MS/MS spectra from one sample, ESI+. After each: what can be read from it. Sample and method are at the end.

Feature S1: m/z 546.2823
strong (>30%): 173.019 [C3H10O6P+] 203.177 [C15H23+] 361.273 362.275
medium (5-30%): 88.038 [C3H6NO2+] 98.984 [H4O4P+] 105.068 [C8H9+] 106.049 [C3H8NO3+] 119.085 [C9H11+] 133.100 [C10H13+] 147.116 [C11H15+] 155.008 175.145 184.073 [C5H15NO4P+] 185.131 [C14H17+] 269.224 [C20H29+] 287.235 [C20H31O+] 374.268
Call: The ion is C26H45NO9P+. Class: Glycerophospholipids. (p = 1.00). RT 372 s.

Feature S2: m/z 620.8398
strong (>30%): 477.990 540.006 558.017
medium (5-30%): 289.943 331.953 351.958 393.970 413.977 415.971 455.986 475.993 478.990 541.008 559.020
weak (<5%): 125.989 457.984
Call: Reads as inorganic or metal-containing ion. (p = 0.80). RT 234 s.

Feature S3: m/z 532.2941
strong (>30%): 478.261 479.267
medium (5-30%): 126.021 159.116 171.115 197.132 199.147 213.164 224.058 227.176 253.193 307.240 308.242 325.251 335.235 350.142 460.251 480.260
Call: Likely formula C26H45NO8S ([M+H]+, ion C26H46NO8S+). RT 247 s.

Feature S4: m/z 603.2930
strong (>30%): 155.009 [C3H8O5P+] 269.224 [C20H29+] 287.235 [C20H31O+]
medium (5-30%): 98.983 [H4O4P+] 107.085 [C8H11+] 119.084 [C9H11+] 121.101 [C9H13+] 133.099 175.145 185.131 [C14H17+] 189.161 199.148 [C15H19+] 203.179 [C15H23+] 245.225 [C18H29+] 259.238 288.240 317.061 [C9H18O10P+] 361.274
Call: Tentative composition C29H48O11P+. (p = 0.73). RT 368 s.

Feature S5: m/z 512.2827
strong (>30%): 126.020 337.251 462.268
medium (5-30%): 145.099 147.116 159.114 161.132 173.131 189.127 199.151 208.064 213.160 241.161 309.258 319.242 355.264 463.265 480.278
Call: Low-mass fragments fit 173.131 C13H17+, 147.116 C11H15+. RT 238 s.

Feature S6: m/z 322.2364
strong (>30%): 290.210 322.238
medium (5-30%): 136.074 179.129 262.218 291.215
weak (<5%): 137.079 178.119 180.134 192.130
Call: Candidate ion formulas, none certain: C19H32NO3+ (score 0.57, explains 46%). If right, neutral C19H31NO3, [M+H]+. Assuming C19H32NO3+: fragments: 290.210 C18H28NO2+, 136.074 C8H10NO+. RT 288 s.

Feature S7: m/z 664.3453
strong (>30%): 152.069 [C8H10NO2+] 188.090 [C8H14NO4+] 361.273 485.202 580.303
medium (5-30%): 122.059 [C7H8NO+] 140.070 [C7H10NO2+] 206.100 [C8H16NO5+] 220.034 [C7H11NO5P+] 286.988 294.074 [C17H12NO4+] 362.278 486.205 562.291 [C30H45NO7P+] 563.297 [C30H46NO7P+•] 581.308 610.315 628.324
Call: Likely formula C31H54NO12P ([M+H]+, ion C31H55NO12P+). (p = 0.79). RT 368 s.
Chance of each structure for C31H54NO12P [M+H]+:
  CCCCCC=CCC=CCC=CCC=CCCCC(=O)OC(CO)COP(=O)(O)OCCNCC1(O)OCC(O)C(O)C1O (in silico), p=0.13
  CCCCCC=CCC=CCC=CCC=CCCCC(=O)OCC(O)COP(=O)(O)OCCNCC1(O)OCC(O)C(O)C1O (in silico), p=0.06
  other, p=0.81

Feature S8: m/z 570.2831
strong (>30%): 173.020 [C3H10O6P+] 184.072 [C5H15NO4P+] 385.273 [C25H37O3+] 386.274 481.233 [C25H38O7P+]
medium (5-30%): 88.038 [C3H6NO2+] 93.070 [C7H9+] 98.984 [H4O4P+] 119.084 [C9H11+] 131.084 [C10H11+] 133.099 145.099 [C11H13+] 155.010 [C3H8O5P+] 159.113 171.115 [C13H15+] 463.222 [C25H36O6P+] 482.236 568.265
Call: Probably LPS 22:6, C28H44NO9P, as [M+H]+. (p = 0.80). RT 373 s.

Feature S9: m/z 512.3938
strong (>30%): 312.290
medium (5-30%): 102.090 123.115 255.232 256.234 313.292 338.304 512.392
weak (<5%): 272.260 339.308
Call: Tentative composition C29H54NO6+. A better scan would help confirm this. RT 408 s.

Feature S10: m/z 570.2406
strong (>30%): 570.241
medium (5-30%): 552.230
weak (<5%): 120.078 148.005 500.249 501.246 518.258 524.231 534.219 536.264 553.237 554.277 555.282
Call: Precursor loses CH2O2 to 524.231. Candidate ion formulas, none certain: C30H37FN3O5S+ (score 0.09, explains 64%). RT 248 s.

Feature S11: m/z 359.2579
strong (>30%): 171.115 [C13H15+] 341.245 [C23H33O2+]
medium (5-30%): 133.098 145.099 147.115 159.115 [C12H15+] 173.129 183.117 187.147 [C14H19+] 199.146 [C15H19+] 213.159 227.176 231.137 [C15H19O2+] 239.178 [C18H23+] 254.204 259.170 281.228 342.251
Call: The ion is C23H35O3+. Class: Steroids and steroid derivatives. A better scan would help confirm this. (p = 0.98). RT 291 s.
Chance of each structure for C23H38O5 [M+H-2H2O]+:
  Norcholic acid, CC(CC(=O)O)C1CCC2C3C(O)CC4CC(O)CCC4(C)C3CC(O)C12C, p=0.30
  other, p=0.70

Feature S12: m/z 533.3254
strong (>30%): 126.021 [C2H8NO3S+] 148.003 337.253 [C21H37OS+] 355.263 [C21H39O2S+] 462.267 480.276 [C26H42NO5S+]
medium (5-30%): 159.116 [C12H15+] 161.131 [C12H17+] 208.060 [C10H10NO4+] 319.240 338.254 356.266 463.271 481.282 502.259 518.225 519.229 520.267
Call: Likely taurohyocholic acid, CC(CCC(=O)NCCS(=O)(=O)O)C1CCC2C3C(O)C(O)C4CC(O)CCC4(C)C3CCC12C or a close isomer (C26H45NO7S, [M+NH4]+). Class: Steroids and steroid derivatives. (p = 0.80). RT 243 s.
Chance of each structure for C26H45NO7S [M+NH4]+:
  taurohyocholic acid, CC(CCC(=O)NCCS(=O)(=O)O)C1CCC2C3C(O)C(O)C4CC(O)CCC4(C)C3CCC12C, p=0.18
  CC(CCC(=O)NCCS(=O)(=O)O)C1CCC2C3(O)CCC4CC(O)CCC4(C)C3CC(O)C12C, p=0.06
  other, p=0.76

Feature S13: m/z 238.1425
strong (>30%): 178.122 [C11H16NO+]
medium (5-30%): 108.082 109.062 121.084 [C5H13O3+] 136.111 [C9H14N+] 137.095 [C9H13O+] 148.074 [C9H10NO+] 150.127 [C10H16N+] 179.125 238.144 [precursor]
weak (<5%): 119.084 [C9H11+] 149.083
Call: Likely formula C13H19NO3 ([M+H]+, ion C13H20NO3+). (p = 0.85). RT 301 s.

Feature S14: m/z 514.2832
strong (>30%): 126.021 [C2H8NO3S+] 208.061 [C7H14NO4S+] 227.142 [C16H19O+] 317.224 [C24H29+] 335.235 [C24H31O+] 336.239 353.246 [C24H33O2+] 460.252 478.263
medium (5-30%): 159.114 197.128 199.146 [C15H19+] 307.241 [C23H31+] 354.250 371.259 [C21H39O3S+] 479.269 496.270 [C26H42NO6S+] 497.276 [C26H43NO6S+•]
Call: [M+H]+ of C26H43NO7S; best candidate, uncertain: 7-oxo-taurodeoxycholate, CC(CCC(=O)NCCS(=O)(=O)O)C1CCC2C3C(=O)CC4CC(O)CCC4(C)C3CC(O)C12C. Class: Steroids and steroid derivatives. (p = 0.69). RT 247 s.
Chance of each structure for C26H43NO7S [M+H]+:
  7-oxo-taurodeoxycholate, CC(CCC(=O)NCCS(=O)(=O)O)C1CCC2C3C(=O)CC4CC(O)CCC4(C)C3CC(O)C12C, p=0.69
  other, p=0.31

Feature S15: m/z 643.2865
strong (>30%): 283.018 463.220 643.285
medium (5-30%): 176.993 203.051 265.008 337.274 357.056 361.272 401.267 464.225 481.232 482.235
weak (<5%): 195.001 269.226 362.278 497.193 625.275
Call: Precursor loses C6H10O5 to 481.232, C6H12O6 to 463.220. RT 369 s.

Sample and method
Organism: Mus musculus
Acquired on: impact
Study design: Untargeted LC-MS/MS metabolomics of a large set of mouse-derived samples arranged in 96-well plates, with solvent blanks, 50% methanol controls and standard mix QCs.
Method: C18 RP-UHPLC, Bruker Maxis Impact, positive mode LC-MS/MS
